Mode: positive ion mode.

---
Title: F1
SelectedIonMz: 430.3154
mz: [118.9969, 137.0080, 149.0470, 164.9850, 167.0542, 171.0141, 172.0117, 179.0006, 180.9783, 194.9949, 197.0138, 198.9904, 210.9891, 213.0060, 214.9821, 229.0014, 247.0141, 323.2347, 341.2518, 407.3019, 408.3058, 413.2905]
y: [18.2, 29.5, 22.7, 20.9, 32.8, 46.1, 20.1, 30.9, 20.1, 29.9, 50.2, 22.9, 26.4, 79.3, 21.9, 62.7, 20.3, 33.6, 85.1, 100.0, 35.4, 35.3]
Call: Ion formula probably C23H44NO6+. Much of the strong signal is not assigned to this ion. RT = 7.5 min

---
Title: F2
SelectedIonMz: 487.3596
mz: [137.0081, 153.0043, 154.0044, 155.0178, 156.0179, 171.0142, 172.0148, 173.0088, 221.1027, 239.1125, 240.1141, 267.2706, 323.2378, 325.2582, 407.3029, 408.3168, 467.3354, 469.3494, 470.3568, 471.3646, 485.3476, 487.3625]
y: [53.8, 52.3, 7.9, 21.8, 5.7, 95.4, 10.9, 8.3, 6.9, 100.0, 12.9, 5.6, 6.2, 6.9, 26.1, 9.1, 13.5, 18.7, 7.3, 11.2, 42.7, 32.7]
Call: Precursor loses H2O to 469.3494. Low-mass fragments fit 173.0088 C6H5O6+. RT = 7.9 min

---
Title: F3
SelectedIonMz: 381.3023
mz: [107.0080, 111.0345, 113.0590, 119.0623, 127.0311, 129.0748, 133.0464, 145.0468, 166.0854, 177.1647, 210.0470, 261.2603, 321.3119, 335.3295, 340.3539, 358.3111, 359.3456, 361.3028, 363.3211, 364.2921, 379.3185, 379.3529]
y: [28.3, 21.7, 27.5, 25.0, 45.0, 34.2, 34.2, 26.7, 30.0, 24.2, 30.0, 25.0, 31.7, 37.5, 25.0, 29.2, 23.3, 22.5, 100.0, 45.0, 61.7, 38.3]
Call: Not annotated. RT = 7.9 min

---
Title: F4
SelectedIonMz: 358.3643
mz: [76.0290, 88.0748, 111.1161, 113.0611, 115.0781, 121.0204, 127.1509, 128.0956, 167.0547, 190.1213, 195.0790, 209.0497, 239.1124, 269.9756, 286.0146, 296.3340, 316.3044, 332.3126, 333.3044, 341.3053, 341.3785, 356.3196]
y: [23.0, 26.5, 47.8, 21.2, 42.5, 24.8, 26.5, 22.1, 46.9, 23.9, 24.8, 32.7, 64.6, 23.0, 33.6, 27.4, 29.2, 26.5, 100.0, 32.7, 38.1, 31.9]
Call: Low-mass fragments fit 111.1161 C8H15+, 88.0748 C4H10NO+. RT = 7.9 min

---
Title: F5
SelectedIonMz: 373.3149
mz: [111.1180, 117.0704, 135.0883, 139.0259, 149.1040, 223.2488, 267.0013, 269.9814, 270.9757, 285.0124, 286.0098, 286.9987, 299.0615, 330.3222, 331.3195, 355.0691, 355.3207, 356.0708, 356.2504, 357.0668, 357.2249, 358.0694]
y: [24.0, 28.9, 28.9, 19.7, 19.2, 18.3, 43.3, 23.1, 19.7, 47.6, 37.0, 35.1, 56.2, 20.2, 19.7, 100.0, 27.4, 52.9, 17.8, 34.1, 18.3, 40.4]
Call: Low-mass fragments fit 117.0704 C9H9+. RT = 8.0 min

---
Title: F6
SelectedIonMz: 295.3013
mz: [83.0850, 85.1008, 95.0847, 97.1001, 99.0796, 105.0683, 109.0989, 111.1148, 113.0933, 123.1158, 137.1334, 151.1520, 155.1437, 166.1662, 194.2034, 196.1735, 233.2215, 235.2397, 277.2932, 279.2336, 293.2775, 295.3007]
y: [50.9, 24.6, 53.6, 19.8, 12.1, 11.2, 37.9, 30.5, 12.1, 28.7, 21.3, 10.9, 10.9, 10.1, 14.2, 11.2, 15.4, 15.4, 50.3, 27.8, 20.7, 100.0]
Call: Ion formula probably C20H39O+. A better scan would help confirm this. RT = 8.0 min

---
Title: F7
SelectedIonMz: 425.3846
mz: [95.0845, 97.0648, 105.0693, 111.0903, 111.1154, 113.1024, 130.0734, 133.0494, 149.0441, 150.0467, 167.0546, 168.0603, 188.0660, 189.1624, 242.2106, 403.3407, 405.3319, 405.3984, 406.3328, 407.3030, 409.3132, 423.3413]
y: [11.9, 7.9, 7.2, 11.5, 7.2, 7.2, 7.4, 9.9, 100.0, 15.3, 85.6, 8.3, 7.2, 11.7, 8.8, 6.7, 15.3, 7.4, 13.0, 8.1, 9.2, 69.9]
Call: Low-mass fragments fit 105.0693 C8H9+, 95.0845 C7H11+. RT = 8.1 min

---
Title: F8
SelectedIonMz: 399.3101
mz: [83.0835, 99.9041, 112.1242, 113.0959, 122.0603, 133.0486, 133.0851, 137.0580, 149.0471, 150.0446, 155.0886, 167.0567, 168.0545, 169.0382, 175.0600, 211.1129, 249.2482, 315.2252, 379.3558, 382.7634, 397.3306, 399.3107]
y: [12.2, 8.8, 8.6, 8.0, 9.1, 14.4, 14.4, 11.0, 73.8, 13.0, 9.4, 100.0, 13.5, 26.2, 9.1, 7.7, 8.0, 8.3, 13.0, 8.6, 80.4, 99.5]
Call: Low-mass fragments fit 122.0603 C7H8NO+. RT = 8.1 min

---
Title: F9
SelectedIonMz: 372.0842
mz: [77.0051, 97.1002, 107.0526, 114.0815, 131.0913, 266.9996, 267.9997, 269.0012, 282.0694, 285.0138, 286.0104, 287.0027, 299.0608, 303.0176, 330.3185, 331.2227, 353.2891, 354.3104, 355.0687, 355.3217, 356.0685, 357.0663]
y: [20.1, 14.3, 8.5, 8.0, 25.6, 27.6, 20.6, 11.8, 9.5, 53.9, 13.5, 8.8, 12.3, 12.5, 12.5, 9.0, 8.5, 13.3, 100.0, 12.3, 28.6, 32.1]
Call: Low-mass fragments fit 97.1002 C7H13+. RT = 8.1 min

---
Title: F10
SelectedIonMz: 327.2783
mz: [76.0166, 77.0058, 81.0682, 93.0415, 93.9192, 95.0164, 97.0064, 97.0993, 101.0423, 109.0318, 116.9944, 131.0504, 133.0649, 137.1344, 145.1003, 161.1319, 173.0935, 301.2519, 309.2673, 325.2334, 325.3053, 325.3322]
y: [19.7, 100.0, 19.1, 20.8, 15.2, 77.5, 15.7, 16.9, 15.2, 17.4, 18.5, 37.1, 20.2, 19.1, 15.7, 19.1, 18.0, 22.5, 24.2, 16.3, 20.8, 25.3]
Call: Precursor loses H2O to 309.2673. Low-mass fragments fit 161.1319 C12H17+, 145.1003 C11H13+. RT = 8.1 min

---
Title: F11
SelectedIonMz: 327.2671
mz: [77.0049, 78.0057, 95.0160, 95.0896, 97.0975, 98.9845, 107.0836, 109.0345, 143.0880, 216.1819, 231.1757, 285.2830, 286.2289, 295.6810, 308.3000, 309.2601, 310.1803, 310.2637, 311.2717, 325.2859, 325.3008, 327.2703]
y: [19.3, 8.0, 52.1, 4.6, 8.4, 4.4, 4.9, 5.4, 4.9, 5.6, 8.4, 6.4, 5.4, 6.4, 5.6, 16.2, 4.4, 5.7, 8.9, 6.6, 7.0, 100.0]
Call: No confident match or formula. RT = 8.1 min

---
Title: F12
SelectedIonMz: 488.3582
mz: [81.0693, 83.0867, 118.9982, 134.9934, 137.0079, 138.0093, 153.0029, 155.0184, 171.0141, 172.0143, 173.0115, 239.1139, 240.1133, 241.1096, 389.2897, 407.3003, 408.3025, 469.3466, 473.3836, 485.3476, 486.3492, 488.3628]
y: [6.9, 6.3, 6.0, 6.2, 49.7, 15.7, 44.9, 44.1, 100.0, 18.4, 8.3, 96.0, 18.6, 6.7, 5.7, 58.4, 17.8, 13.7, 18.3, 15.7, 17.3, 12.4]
assignment: ["C6H9+", null, "C3H3O5+", null, "C3H5O6+", null, "C3H5O7+", "C3H7O7+", null, null, null, "C12H17NO4+•", "C16H16O2+•", null, "C21H41O6+ (loss of C5H9NO)", "C21H43O7+ (loss of C5H7N)", null, null, null, null, null, "C26H50NO7+ (precursor)"]
Call: Ion formula probably C26H50NO7+. A better scan would help confirm this. (p = 0.77). RT = 8.2 min

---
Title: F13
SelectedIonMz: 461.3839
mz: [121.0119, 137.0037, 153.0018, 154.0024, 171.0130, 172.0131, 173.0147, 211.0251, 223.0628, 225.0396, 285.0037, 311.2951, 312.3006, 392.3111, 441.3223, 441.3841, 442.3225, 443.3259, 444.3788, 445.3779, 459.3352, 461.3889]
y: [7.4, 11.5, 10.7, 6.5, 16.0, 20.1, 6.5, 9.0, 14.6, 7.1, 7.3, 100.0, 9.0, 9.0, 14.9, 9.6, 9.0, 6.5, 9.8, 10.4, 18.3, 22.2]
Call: Ion formula probably C26H53O6+. RT = 8.3 min

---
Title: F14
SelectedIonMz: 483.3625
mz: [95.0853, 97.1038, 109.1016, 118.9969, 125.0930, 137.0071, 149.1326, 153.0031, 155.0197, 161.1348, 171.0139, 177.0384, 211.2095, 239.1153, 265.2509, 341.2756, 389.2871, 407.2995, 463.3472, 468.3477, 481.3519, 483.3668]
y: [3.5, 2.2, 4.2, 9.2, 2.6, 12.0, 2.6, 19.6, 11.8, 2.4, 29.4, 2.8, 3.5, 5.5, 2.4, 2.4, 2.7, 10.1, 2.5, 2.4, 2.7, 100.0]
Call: Low-mass fragments fit 149.1326 C11H17+, 109.1016 C8H13+, 95.0853 C7H11+. RT = 8.3 min

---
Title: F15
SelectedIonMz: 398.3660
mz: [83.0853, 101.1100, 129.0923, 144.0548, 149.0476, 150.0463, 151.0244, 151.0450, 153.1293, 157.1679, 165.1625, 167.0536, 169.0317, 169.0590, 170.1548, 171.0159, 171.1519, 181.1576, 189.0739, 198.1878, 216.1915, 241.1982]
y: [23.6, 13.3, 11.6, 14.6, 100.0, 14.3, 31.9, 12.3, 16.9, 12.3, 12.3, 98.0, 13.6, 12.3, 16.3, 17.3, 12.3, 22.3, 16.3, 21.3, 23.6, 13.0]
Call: Low-mass fragments fit 144.0548 C8H6N3+, 83.0853 C6H11+. RT = 8.4 min

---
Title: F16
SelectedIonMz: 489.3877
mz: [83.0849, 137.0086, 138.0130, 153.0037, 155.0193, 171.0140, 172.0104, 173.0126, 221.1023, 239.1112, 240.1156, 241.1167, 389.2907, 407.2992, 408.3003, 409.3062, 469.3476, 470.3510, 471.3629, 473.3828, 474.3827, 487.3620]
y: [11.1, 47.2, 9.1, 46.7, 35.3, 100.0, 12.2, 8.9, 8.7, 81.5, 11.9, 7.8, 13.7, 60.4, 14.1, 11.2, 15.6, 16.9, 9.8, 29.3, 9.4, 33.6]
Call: Low-mass fragments fit 83.0849 C6H11+. RT = 8.4 min

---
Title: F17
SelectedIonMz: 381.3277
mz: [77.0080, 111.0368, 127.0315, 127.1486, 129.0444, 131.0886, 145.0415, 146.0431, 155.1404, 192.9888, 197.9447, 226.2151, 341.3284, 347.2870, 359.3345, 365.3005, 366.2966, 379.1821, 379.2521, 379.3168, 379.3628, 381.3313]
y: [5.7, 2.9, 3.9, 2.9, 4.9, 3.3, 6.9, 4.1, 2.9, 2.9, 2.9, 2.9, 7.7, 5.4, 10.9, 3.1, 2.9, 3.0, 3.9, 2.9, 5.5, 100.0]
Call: Low-mass fragments fit 129.0444 C8H5N2+, 127.1486 C9H19+. RT = 8.5 min

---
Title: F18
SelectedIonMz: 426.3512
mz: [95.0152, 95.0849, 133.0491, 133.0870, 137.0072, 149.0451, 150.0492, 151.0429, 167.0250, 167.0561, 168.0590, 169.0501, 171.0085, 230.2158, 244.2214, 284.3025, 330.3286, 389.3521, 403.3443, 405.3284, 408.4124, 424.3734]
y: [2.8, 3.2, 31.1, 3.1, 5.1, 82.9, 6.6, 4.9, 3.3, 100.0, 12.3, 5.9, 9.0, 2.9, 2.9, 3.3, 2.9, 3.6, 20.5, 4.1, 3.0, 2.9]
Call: Likely siloxane background ion. (p = 0.95). RT = 8.5 min

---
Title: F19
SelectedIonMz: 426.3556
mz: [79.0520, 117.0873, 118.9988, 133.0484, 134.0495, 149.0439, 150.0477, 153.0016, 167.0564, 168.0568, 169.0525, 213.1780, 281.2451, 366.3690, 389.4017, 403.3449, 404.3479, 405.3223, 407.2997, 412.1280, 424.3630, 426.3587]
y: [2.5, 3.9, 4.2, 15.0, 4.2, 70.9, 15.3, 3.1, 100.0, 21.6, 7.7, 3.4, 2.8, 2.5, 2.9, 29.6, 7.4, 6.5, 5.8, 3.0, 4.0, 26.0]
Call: Likely siloxane background ion. (p = 0.95). RT = 8.6 min

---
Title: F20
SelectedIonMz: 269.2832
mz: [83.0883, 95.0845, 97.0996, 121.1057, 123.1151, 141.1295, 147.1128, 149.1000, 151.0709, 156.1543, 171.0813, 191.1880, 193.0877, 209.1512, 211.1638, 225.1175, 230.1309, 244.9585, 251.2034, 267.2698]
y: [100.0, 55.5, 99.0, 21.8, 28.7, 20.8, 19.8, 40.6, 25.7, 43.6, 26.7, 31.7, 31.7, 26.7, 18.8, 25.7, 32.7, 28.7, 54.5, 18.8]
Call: Ion formula probably C18H37O+. Much of the strong signal is not assigned to this ion. RT = 8.6 min

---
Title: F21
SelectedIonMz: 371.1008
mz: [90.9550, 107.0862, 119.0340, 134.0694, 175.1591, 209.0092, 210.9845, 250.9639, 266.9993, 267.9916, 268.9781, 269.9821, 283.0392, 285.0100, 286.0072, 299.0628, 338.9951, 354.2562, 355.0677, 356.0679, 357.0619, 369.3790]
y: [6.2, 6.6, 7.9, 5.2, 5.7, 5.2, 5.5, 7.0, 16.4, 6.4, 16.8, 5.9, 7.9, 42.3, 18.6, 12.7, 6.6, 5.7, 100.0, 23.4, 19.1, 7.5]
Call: Likely siloxane background ion. (p = 0.95). RT = 8.7 min

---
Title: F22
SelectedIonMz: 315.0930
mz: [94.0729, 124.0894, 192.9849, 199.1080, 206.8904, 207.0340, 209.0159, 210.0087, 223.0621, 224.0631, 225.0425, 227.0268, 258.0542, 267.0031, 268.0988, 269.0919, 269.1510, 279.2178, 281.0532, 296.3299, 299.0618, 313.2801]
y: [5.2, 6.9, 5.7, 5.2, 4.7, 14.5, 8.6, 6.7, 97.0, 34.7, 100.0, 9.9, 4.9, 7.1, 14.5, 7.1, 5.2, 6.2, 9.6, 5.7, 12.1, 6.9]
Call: Likely siloxane background ion. (p = 0.95). RT = 8.7 min

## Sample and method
Instrument: maXis
Study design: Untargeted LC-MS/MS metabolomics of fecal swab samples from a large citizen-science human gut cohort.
This injection: run type: blank
Title: AmericanGut3K dataset
